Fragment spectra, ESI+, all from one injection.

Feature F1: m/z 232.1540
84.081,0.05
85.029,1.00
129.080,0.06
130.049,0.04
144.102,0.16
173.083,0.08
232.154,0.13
Composition C11H22NO4+; not identified further. This scan alone may not settle the call. RT = 45 s.
Annotated peaks: 84.081 C5H10N+ (C6H12O4 lost); 85.029 C4H5O2+ (C7H17NO2 lost); 130.049 C5H8NO3+ (C6H14O lost); 144.102 C7H14NO2+ (C4H8O2 lost); 232.154 C11H22NO4+ precursor

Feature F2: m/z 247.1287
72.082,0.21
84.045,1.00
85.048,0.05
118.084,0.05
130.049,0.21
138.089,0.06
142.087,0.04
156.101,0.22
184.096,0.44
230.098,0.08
Likely formula C10H18N2O5 ([M+H]+, ion C10H19N2O5+). Class: Carboxylic acids and derivatives. This scan alone may not settle the call. RT = 28 s.
Possible structures for C10H18N2O5 [M+H]+ (probability): gamma-glutamylvaline, CC(C)C(NC(=O)CCC(N)C(=O)O)C(=O)O: 0.40; 2-amino-5-[[(1S)-1-carboxybutyl]amino]-5-oxopentanoic acid, CCCC(NC(=O)CCC(N)C(=O)O)C(=O)O: 0.05; other: 0.55
Annotated peaks: 72.082 C4H10N+ (C6H9NO5 lost); 84.045 C4H6NO+ (C6H13NO4 lost); 130.049 C5H8NO3+ (C5H11NO2 lost); 156.101 C8H14NO2+ (C2H5NO3 lost); 184.096 C9H14NO3+ (CH5NO2 lost)

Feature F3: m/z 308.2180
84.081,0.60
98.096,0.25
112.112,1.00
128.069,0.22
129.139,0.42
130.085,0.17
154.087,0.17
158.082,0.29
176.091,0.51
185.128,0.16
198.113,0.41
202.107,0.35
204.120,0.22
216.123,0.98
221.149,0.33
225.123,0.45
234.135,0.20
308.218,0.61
Likely formula C13H29N3O5 ([M+H]+, ion C13H30N3O5+). RT = 12 s.
Possible structures for C13H29N3O5 [M+H]+ (probability): NCCCNCCCCNCC(=O)C(O)C(O)C(O)CO (in silico): 0.17; other: 0.83
Annotated peaks: 84.081 C5H10N+; 98.096 C6H12N+; 112.112 C7H14N+ (C6H16N2O5 lost); 129.139 C7H17N2+ (C6H13NO5 lost); 154.087 C8H12NO2+ (C5H18N2O3 lost); 158.082 C7H12NO3+ (C6H18N2O2 lost); 176.091 C7H14NO4+ (C6H16N2O lost); 198.113 C10H16NO3+ (C3H14N2O2 lost); 216.123 C10H18NO4+ (C3H12N2O lost); 221.149 C9H21N2O4+ (C4H9NO lost); 308.218 C13H30N3O5+ precursor

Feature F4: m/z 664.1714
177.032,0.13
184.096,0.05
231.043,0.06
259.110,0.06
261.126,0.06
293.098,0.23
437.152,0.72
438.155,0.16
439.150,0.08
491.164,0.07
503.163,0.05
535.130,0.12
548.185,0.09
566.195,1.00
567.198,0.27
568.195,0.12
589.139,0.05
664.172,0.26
Losses from the precursor: H3PO4 to 566.195, C5H7NO3 to 535.130. RT = 42 s

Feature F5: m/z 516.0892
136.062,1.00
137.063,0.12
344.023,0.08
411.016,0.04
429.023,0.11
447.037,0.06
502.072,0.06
Likely formula C14H23N5O12P2 ([M+H]+, ion C14H24N5O12P2+). RT = 45 s.
Possible structures for C14H23N5O12P2 [M+H]+ (probability): CC(O)C(O)COP(=O)(O)OP(=O)(O)OCC1OC(n2cnc3c(N)ncnc32)C(O)C1O: 0.50; other: 0.50
Annotated peaks: 136.062 C5H6N5+; 502.072 C13H22N5O12P2+ (CH2 lost)

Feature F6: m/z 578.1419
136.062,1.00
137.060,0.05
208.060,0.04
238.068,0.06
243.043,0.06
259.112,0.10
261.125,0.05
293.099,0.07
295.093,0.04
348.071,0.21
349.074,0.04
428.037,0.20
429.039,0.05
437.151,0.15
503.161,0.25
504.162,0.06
Low-mass fragments fit 137.060 C8H9O2+, 136.062 C5H6N5+. RT = 46 s

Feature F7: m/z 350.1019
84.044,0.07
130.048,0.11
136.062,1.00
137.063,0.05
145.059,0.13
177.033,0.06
Low-mass fragments fit 136.062 C5H6N5+, 84.044 C4H6NO+. RT = 29 s

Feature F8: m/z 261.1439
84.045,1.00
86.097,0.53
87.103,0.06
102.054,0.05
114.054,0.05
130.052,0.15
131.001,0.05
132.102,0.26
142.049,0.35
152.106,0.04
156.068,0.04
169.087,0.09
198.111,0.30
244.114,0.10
Likely formula C11H20N2O5 ([M+H]+, ion C11H21N2O5+). This scan alone may not settle the call. RT = 71 s.
Possible structures for C11H20N2O5 [M+H]+ (probability): gamma-Glutamylleucine, CC(C)CC(NC(=O)CCC(N)C(=O)O)C(=O)O: 0.19; gamma-Glu-Ile, CCC(C)C(NC(=O)CCC(N)C(=O)O)C(=O)O: 0.11; 2-[[(4S)-4-amino-4-carboxybutanoyl]amino]hexanoic acid, CCCCC(NC(=O)CCC(N)C(=O)O)C(=O)O: 0.03; other: 0.67
Annotated peaks: 84.045 C4H6NO+ (C7H15NO4 lost); 86.097 C5H12N+ (C6H9NO5 lost); 102.054 C4H8NO2+ (C7H13NO3 lost); 114.054 C5H8NO2+ (C6H13NO3 lost); 130.052 C8H6N2+•; 132.102 C6H14NO2+ (C5H7NO3 lost); 142.049 C6H8NO3+ (C5H13NO2 lost); 152.106 C9H14NO+ (C2H7NO4 lost); 169.087 C9H13O3+ (C2H8N2O2 lost)

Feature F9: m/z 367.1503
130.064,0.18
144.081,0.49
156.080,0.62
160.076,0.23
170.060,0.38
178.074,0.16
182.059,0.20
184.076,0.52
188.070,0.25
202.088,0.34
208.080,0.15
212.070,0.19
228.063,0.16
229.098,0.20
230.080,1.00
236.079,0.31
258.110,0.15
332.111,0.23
The ion at 184.076 would be the monomer if this is a proton-bound dimer. Low-mass fragments fit 156.080 C11H10N+, 144.081 C10H10N+. RT = 29 s

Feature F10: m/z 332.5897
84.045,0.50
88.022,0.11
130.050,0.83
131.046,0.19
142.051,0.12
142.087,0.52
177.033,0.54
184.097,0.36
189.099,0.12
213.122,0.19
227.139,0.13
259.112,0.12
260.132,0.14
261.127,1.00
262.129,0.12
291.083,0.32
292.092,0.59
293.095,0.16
Low-mass fragments fit 130.050 C5H8NO3+, 84.045 C4H6NO+. RT = 44 s

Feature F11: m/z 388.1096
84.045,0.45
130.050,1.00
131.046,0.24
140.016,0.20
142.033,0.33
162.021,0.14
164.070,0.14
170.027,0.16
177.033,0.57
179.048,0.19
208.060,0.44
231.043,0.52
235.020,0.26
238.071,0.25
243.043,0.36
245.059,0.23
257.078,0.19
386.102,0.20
Low-mass fragments fit 130.050 C5H8NO3+, 84.045 C4H6NO+. RT = 20 s

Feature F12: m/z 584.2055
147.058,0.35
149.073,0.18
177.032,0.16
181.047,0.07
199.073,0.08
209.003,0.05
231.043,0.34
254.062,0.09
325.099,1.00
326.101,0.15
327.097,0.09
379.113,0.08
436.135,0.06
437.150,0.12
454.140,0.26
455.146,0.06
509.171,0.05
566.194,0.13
Tentative composition C21H38N5O10S2+. RT = 105 s.
Annotated peaks: 147.058 C5H11N2OS+; 209.003 C4H5N2O8+; 379.113 C9H23N4O10S+; 436.135 C20H26N3O4S2+ (CH12N2O6 lost); 566.194 C21H36N5O9S2+ (H2O lost)

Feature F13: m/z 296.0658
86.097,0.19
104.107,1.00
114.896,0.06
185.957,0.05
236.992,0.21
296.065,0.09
[M+K]+ of C8H20NO6P, probably Glycero-3-phosphocholine, C[N+](C)(C)CCOP(=O)([O-])OCC(O)CO. Class: Glycerophospholipids. RT = 14 s.
Possible structures for C8H20NO6P [M+K]+ (probability): Glycero-3-phosphocholine, C[N+](C)(C)CCOP(=O)([O-])OCC(O)CO: 0.87; other: 0.13
Annotated peaks: 104.107 C5H14NO+ choline; 236.992 C5H11KO6P+ from *CCOP(=O)([O-])OCC(O)CO; 296.065 C8H20KNO6P+ precursor

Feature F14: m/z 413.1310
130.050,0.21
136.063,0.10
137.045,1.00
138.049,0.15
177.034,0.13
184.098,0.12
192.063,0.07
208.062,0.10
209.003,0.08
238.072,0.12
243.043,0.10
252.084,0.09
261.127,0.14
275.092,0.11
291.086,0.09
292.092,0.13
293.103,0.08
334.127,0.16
Low-mass fragments fit 130.050 C5H8NO3+. RT = 41 s

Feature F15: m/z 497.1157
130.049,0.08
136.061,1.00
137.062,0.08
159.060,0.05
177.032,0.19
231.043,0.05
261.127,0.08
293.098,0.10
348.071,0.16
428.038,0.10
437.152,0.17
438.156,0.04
Low-mass fragments fit 136.061 C5H6N5+, 130.049 C5H8NO3+. RT = 42 s

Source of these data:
Sample origin: Mus musculus
Instrument: impact
Preparation in this study: C18 reversed-phase UHPLC, Bruker Maxis Impact QTOF, positive polarity data-dependent MS/MS; 5 µL injection; samples in 96-well plates.
Sample: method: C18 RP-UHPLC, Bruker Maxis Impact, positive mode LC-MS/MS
